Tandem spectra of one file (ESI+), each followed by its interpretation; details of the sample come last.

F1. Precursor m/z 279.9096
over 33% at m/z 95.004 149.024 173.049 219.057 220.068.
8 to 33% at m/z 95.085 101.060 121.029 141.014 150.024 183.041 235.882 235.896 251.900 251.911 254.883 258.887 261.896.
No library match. Formula: undetermined. Mass differences fit H2O to 261.896, CO to 251.911. RT = 828 s

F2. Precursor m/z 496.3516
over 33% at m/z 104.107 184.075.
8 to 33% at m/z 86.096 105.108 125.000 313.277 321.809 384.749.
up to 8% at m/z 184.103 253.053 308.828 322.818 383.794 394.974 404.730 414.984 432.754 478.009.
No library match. Formula: undetermined. Fragments with one fitting formula: 104.107 C5H14NO+, 86.096 C5H12N+. Commonly read as 104.107 (choline), though other structures fit. RT = 830 s

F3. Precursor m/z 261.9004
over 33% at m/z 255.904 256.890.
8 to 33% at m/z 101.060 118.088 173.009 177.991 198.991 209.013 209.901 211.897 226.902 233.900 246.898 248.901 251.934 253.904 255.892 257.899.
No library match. Formula: undetermined. RT = 842 s

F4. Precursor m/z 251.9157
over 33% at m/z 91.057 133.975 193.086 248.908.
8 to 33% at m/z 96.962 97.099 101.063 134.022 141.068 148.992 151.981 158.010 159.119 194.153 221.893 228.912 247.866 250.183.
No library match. Formula: undetermined. RT = 847 s

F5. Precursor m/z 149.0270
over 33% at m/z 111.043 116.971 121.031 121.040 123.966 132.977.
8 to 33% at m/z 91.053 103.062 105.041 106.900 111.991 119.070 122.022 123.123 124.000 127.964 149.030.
Best ion formula, uncertain: C5H9O3S+. A better scan would help confirm this. Much of the strong signal is not assigned to this ion. RT = 853 s

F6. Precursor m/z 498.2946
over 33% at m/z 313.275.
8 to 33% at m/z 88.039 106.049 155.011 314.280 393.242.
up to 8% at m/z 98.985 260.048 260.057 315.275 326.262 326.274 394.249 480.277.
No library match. Formula: undetermined. Fragments with one fitting formula: 106.049 C3H8NO3+, 88.039 C3H6NO2+. RT = 866 s

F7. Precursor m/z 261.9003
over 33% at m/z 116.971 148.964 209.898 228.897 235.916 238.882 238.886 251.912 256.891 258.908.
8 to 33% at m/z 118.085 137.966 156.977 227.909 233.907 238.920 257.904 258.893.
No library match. Formula: undetermined. Mass differences fit H2S to 227.909. RT = 867 s

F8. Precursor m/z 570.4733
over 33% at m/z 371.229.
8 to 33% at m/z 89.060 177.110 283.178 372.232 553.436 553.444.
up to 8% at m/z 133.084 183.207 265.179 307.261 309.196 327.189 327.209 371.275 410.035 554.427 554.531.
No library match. Tentative formulas, best first: C35H60N3O3+, score 0.09. Mass differences fit NH3 to 553.444. Fragments with one fitting formula: 89.060 C4H9O2+. Commonly read as 89.060 (polyethylene glycol unit), though other structures fit. RT = 905 s

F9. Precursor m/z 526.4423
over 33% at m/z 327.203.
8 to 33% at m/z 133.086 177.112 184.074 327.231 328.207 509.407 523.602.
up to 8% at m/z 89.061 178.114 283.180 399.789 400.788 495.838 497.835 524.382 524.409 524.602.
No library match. Formula: undetermined. Mass differences fit NH3 to 509.407. Fragments with one fitting formula: 89.061 C4H9O2+. RT = 909 s

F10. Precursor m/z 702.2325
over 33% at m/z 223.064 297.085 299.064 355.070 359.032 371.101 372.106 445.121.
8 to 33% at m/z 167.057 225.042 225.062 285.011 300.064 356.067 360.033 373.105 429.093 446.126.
Reads as siloxane background ion. RT = 926 s

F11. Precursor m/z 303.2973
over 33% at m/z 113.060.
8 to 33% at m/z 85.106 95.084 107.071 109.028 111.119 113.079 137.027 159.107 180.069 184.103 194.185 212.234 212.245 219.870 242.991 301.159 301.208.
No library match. Formula: undetermined. Mass differences fit C3H9NO2 to 212.234. RT = 941 s

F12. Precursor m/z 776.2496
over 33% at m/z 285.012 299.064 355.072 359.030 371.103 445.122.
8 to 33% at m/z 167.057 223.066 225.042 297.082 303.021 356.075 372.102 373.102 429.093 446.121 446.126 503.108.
Reads as siloxane background ion. RT = 959 s

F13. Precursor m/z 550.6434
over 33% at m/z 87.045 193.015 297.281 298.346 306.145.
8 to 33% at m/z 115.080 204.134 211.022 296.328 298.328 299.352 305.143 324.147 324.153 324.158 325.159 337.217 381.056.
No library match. Formula: undetermined. Fragments with one fitting formula: 87.045 C4H7O2+. RT = 965 s

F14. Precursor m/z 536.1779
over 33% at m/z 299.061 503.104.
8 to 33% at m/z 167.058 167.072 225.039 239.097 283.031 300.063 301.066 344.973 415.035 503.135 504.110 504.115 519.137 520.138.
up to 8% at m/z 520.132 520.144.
Reads as siloxane background ion. RT = 970 s

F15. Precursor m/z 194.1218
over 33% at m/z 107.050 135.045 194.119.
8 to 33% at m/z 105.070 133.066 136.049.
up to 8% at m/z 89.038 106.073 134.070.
Best ion formula, uncertain: C11H16NO2+. RT = 1012 s.
Fragment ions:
105.070 C8H9+ (loss of C3H7NO2)
107.050 C7H7O+ (loss of C4H9NO)
133.066 C9H9O+ (loss of C2H7NO)
135.045 C8H7O2+ (loss of C3H9N)
194.119 precursor

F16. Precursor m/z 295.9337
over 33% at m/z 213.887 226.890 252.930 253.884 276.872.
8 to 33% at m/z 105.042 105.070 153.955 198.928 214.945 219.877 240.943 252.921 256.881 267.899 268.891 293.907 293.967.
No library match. Formula: undetermined. Mass differences fit C2H4 to 267.899, C3H6 to 253.884. RT = 1030 s

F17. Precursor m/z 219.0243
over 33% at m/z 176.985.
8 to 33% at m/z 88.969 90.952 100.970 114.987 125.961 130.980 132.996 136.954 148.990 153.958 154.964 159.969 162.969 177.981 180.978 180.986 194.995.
Reads as inorganic or metal-containing ion. RT = 1033 s

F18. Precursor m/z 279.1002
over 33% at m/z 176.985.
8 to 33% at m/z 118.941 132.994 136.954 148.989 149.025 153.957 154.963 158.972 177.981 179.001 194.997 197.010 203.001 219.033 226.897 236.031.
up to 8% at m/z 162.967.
Reads as metal adduct ion. RT = 1040 s

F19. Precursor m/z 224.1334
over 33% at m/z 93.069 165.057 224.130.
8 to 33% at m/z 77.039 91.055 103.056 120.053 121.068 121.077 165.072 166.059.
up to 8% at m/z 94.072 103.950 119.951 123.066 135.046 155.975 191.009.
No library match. Tentative formulas, best first: C9H22NO3S+, score 0.17. Mass differences fit C3H9N to 165.057. RT = 1051 s

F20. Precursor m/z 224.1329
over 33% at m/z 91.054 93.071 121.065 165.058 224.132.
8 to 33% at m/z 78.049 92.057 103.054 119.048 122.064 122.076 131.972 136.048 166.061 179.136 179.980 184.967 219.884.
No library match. Tentative formulas, best first: C9H22NO3S+, score 0.61. The first would be C9H21NO3S as [M+H]+. Assuming C9H22NO3S+: fragment formulas: 165.058 C6H13O3S+, 122.064 C4H12NOS+, 121.065 C8H9O+, 103.054 C8H7+, 93.071 C7H9+, 91.054 C7H7+. Mass differences fit C3H9N to 165.058. RT = 1062 s

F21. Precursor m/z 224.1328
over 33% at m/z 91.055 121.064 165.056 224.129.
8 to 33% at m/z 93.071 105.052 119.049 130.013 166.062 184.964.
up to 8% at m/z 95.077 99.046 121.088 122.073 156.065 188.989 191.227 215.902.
Ion formula C12H18NO3+; adduct and structure open. A better scan would help confirm this. RT = 1078 s.
Fragment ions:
91.055 C7H7+
93.071 C7H9+
99.046 C5H7O2+
119.049 C8H7O+
121.064 C8H9O+
156.065 C7H10NO3+ (loss of C5H8)
165.056 C9H9O3+ (loss of C3H9N)
224.129 precursor

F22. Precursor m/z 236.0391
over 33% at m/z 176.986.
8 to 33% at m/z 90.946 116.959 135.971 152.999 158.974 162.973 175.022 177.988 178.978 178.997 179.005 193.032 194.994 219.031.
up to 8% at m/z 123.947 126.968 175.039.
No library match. Formula: undetermined. Mass differences fit HNCO to 193.032. RT = 1079 s

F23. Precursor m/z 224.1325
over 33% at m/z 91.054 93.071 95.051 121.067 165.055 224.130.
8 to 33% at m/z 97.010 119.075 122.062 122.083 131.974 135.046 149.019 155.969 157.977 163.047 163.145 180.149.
Ion formula C12H18NO3+; adduct and structure open. A better scan would help confirm this. Much of the strong signal is not assigned to this ion. RT = 1080 s

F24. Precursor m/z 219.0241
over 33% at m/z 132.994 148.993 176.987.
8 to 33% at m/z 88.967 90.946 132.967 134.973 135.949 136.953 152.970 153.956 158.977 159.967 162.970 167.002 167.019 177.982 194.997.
Reads as inorganic or metal-containing ion. RT = 1082 s

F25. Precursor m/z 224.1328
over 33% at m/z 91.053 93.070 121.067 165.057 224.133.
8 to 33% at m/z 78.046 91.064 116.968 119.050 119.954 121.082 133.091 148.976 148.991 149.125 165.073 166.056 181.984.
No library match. Tentative formulas, best first: C9H22NO3S+, score 0.54. The first would be C9H21NO3S as [M+H]+. Assuming C9H22NO3S+: fragment formulas: 165.057 C6H13O3S+, 121.067 C5H13OS+, 93.070 C7H9+, 91.053 C7H7+. Mass differences fit C3H9N to 165.057. RT = 1083 s
